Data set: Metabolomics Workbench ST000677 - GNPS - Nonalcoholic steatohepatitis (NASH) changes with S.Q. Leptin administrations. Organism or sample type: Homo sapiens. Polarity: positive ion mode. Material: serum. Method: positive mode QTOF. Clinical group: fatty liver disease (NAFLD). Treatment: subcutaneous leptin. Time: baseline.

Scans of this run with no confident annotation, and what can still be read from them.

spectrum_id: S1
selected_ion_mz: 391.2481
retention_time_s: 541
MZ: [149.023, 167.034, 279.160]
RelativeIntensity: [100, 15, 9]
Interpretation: Ranked ion formulas (unconfirmed): C23H35O5+, score 0.73. If right, neutral C23H34O5, [M+H]+. If C23H35O5+: main product ions: 279.160 C16H23O4+, 167.034 C8H7O4+, 149.023 C8H5O3+. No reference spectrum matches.

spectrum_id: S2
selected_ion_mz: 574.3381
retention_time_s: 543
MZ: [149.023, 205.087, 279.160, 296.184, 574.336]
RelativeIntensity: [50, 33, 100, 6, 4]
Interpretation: Ranked ion formulas (unconfirmed): C32H48NO8+, score 0.35. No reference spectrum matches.

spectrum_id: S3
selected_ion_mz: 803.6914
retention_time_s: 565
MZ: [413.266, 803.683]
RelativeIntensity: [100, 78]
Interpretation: Tentative composition C49H91N2O6+. This ion alone may not settle the call.

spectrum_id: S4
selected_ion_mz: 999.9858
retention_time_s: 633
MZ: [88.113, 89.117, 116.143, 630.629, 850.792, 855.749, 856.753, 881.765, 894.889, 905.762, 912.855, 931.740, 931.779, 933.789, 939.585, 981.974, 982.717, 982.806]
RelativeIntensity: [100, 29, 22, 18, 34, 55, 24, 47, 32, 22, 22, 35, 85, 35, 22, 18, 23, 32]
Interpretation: Precursor loses H2O to 981.974. By mass alone: 116.143 C7H18N+, 88.113 C5H14N+. No formula scored well. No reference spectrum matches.

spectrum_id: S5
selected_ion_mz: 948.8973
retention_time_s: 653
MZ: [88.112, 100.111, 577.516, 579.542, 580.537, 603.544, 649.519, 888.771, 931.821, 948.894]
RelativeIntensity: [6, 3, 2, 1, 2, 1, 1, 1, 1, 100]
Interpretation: By mass alone: 100.111 C6H14N+, 88.112 C5H14N+. No formula scored well. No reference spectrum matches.

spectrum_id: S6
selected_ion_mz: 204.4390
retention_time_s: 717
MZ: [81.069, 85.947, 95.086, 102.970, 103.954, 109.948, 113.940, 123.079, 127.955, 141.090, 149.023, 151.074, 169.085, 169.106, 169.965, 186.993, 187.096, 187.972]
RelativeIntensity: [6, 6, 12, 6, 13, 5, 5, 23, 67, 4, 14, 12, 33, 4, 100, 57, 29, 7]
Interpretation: No formula scored well. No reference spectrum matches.
